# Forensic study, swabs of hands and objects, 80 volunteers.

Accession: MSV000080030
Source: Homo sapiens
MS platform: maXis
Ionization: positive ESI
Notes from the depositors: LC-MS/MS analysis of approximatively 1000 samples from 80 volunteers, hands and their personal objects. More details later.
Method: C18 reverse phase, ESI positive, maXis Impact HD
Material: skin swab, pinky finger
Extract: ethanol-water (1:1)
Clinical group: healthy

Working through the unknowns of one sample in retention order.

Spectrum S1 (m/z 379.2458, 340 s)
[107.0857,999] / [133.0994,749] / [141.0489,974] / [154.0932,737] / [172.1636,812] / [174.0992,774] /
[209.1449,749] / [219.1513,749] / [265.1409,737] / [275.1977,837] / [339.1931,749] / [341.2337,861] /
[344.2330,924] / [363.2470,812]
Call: Ion formula probably C22H35O5+. This scan alone may not settle the call. Some main peaks are unassigned, so the spectrum may be mixed.

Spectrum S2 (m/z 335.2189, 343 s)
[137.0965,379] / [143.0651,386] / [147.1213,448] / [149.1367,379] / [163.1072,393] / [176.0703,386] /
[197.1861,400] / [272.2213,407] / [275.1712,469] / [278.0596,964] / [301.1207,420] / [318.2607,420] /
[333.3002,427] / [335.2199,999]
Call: Ion formula probably C18H32NaO4+. Another ion of the same compound would help confirm this. Some main peaks are unassigned, so the spectrum may be mixed.

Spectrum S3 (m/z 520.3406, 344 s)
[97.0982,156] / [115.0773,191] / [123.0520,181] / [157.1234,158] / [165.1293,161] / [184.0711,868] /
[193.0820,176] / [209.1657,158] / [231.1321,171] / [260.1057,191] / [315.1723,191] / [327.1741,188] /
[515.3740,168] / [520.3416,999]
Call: Not annotated.
